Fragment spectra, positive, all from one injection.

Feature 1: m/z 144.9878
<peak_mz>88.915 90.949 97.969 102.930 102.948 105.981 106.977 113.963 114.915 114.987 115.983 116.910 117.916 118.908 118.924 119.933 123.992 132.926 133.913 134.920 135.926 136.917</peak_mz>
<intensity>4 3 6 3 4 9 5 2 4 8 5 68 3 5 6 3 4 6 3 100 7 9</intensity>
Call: Reads as inorganic or metal-containing ion. Confidence 0.80. It comes off at 186 s.

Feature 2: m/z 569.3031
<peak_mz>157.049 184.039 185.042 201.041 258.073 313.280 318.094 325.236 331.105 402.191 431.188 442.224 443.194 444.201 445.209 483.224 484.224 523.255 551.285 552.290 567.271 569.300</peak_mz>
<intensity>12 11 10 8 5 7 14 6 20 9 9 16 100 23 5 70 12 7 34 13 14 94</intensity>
<ann>"C5H10NaO4+" "" "" "" "" "" "" "C17H34NaO4+" "" "" "" "" "" "" "" "" "" "C25H40NaO10+ (loss of C2H6O)" "C27H44NaO10+ (loss of H2O)" "" "" "C27H46NaO11+ (precursor)"</ann>
Call: Best ion formula, uncertain: C27H46NaO11+. This ion alone may not settle the call. Confidence 0.57. It comes off at 811 s.

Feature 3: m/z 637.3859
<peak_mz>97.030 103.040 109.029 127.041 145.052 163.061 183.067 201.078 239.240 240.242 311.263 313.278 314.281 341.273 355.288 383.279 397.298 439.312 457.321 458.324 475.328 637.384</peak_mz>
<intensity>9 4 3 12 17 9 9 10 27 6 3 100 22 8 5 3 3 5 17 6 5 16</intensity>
<ann>"C5H5O2+" "C4H7O3+" "" "C6H7O3+" "C6H9O4+" "C6H11O5+" "C9H11O4+" "C9H13O5+" "C16H31O+" "" "" "C19H37O3+" "" "C20H37O4+" "C21H39O4+" "" "" "C25H43O6+" "C25H45O7+" "" "C25H47O8+" "C31H57O13+ (precursor)"</ann>
Call: Best ion formula, uncertain: C31H57O13+. It comes off at 962 s.

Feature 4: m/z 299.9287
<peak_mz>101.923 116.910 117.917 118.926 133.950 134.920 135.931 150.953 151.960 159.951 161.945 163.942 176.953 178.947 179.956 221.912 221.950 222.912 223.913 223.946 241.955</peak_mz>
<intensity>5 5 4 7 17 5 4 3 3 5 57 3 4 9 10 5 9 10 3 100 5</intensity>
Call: Reads as inorganic or metal-containing ion. Confidence 0.80. It comes off at 262 s.

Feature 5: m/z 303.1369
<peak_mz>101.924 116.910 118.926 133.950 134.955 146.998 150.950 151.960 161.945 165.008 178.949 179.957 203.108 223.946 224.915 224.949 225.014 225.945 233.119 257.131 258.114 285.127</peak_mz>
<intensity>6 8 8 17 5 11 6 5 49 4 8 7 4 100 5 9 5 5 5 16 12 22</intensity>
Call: Mass differences fit H2O to 285.127, CH3NO to 258.114, CH2O2 to 257.131. It comes off at 502 s.

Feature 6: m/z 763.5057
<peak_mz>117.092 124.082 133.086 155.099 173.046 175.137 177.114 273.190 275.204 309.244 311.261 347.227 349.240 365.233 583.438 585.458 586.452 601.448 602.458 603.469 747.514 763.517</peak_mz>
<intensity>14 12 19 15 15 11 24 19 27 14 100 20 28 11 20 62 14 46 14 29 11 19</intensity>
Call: Mass differences fit C6H10O5 to 601.448, C6H12O6 to 583.438. It comes off at 946 s.

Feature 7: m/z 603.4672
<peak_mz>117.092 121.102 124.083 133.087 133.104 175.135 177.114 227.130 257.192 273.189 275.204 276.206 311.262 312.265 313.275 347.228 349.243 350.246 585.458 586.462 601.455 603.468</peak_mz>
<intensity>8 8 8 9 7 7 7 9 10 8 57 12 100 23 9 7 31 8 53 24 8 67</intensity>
<ann>"C6H13O2+" "C9H13+" "" "" "" "" "" "C12H19O4+" "C18H25O+" "C18H25O2+" "C18H27O2+" "" "C19H35O3+" "" "C19H37O3+" "C21H31O4+" "C21H33O4+" "" "C37H61O5+ (loss of H2O)" "" "" "C37H63O6+ (precursor)"</ann>
Call: Best ion formula, uncertain: C37H63O6+. Confidence 0.69. It comes off at 956 s.

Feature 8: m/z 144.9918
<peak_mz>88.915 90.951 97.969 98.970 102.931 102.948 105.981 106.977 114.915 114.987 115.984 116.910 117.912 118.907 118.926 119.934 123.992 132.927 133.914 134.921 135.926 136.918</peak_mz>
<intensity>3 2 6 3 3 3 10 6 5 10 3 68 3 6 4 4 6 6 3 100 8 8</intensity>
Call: Reads as inorganic or metal-containing ion. Confidence 0.80. It comes off at 197 s.

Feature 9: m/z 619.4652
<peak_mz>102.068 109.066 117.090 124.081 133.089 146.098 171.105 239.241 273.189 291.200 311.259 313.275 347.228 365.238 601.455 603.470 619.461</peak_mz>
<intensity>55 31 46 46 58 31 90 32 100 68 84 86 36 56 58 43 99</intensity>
<ann>"" "C7H9O+" "" "" "" "" "C9H15O3+" "C16H31O+" "C18H25O2+" "C18H27O3+" "C19H35O3+" "C19H37O3+" "C21H31O4+" "C21H33O5+" "C37H61O6+ (loss of H2O)" "" "C37H63O7+ (precursor)"</ann>
Call: Best ion formula, uncertain: C37H63O7+. Confidence 0.56. It comes off at 875 s.

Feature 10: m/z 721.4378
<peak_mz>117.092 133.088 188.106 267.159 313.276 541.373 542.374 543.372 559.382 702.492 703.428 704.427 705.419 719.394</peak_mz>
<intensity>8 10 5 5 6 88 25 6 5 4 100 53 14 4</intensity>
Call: Formula candidates: C43H61O9+ 0.75. If right, neutral C43H60O9, [M+H]+. If C43H61O9+: fragments: 703.428 C43H59O8+, 559.382 C37H51O4+, 313.276 C19H37O3+, 267.159 C15H23O4+, 117.092 C6H13O2+. Mass differences fit H2O to 703.428, C6H12O6 to 541.373. It comes off at 901 s.

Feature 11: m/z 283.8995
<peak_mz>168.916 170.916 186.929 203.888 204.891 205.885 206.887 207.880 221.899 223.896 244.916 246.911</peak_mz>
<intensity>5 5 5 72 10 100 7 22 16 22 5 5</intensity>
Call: Reads as inorganic or metal-containing ion. Confidence 0.80. It comes off at 95 s.

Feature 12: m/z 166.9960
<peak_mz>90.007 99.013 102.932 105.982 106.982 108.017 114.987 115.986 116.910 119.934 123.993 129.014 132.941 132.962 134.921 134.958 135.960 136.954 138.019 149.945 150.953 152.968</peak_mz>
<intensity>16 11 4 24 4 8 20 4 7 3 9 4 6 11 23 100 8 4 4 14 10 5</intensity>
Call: Reads as inorganic or metal-containing ion. Confidence 0.80. It comes off at 369 s.

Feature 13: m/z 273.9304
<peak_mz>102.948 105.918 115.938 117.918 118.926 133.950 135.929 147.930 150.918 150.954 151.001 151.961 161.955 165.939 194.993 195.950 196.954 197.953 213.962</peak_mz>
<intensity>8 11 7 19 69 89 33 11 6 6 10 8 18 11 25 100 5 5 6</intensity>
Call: Reads as inorganic or metal-containing ion. Confidence 0.80. It comes off at 380 s.

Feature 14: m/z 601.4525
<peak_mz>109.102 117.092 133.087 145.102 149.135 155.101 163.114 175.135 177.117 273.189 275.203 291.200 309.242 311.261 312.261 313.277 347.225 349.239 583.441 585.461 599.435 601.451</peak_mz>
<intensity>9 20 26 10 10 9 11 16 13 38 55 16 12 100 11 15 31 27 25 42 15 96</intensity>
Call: Formula candidates: C37H61O6+ 0.86. If right, neutral C37H60O6, [M+H]+. If C37H61O6+: main product ions: 583.441 C37H59O5+, 349.239 C21H33O4+, 347.225 C21H31O4+, 313.277 C19H37O3+, 311.261 C19H35O3+, 309.242 C19H33O3+, 291.200 C18H27O3+, 275.203 C18H27O2+, 273.189 C18H25O2+, 163.114 C11H15O+, 149.135 C11H17+, 145.102 C11H13+, 117.092 C6H13O2+, 109.102 C8H13+. Mass differences fit H2O to 583.441. It comes off at 944 s.

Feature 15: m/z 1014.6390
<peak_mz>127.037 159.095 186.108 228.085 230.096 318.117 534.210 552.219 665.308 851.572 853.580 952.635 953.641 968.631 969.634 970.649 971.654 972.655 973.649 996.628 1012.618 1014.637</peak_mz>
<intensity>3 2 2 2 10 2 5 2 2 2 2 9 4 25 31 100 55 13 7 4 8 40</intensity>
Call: Mass differences fit CO2 to 970.649, CH2O2 to 968.631. It comes off at 867 s.

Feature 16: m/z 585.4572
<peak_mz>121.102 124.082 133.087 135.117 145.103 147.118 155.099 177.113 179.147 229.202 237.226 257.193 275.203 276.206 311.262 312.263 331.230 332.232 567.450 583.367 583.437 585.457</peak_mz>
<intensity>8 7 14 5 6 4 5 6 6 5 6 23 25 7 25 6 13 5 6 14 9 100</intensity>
<ann>"C9H13+" "" "" "C10H15+" "C11H13+" "C11H15+" "" "" "" "" "C16H29O+" "C18H25O+" "C18H27O2+" "" "C19H35O3+" "" "C21H31O3+" "" "C37H59O4+ (loss of H2O)" "" "" "C37H61O5+ (precursor)"</ann>
Call: Best ion formula, uncertain: C37H61O5+. It comes off at 951 s.

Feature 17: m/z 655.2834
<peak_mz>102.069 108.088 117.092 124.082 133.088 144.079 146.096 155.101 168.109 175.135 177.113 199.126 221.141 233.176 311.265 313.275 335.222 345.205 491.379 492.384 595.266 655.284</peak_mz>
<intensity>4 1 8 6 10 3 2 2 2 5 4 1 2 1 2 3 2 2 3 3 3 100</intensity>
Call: Mass differences fit C2H4O2 to 595.266. It comes off at 977 s.

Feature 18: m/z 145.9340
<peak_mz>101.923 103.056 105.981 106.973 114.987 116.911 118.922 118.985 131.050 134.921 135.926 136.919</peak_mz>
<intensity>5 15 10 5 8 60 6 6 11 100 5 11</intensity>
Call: Reads as inorganic or metal-containing ion. Confidence 0.80. It comes off at 382 s.

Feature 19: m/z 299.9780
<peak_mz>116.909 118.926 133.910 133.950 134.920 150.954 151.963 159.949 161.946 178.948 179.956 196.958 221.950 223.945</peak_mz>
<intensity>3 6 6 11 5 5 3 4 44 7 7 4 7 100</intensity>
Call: Reads as inorganic or metal-containing ion. Confidence 0.80. It comes off at 613 s.

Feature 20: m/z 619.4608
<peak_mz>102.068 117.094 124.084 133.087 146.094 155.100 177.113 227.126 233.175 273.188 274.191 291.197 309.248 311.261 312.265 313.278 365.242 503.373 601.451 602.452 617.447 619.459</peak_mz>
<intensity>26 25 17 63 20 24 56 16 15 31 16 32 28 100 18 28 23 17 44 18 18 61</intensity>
<ann>"" "C6H13O2+" "" "" "" "" "" "" "" "C18H25O2+" "" "C18H27O3+" "C19H33O3+" "C19H35O3+" "" "C19H37O3+" "" "C31H51O5+" "C37H61O6+ (loss of H2O)" "" "" "C37H63O7+ (precursor)"</ann>
Call: Best ion formula, uncertain: C37H63O7+. Confidence 0.56. It comes off at 966 s.

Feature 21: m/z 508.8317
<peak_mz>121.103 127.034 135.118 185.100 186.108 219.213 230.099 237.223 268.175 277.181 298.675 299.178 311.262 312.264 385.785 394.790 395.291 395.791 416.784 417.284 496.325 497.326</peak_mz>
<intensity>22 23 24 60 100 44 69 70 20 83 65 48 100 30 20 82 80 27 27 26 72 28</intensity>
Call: By mass alone: 121.103 C9H13+. It comes off at 856 s.

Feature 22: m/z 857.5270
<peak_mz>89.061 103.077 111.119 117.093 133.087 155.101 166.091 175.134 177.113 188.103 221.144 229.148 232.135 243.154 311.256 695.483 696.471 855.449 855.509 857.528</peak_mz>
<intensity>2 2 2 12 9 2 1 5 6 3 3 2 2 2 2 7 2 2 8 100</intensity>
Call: By mass alone: 111.119 C8H15+, 89.061 C4H9O2+. It comes off at 965 s.

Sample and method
Sample origin: Nostoc calcicola
Instrument: impact
Fraction: BB1
Title: Fractionation of strain 142 and 5
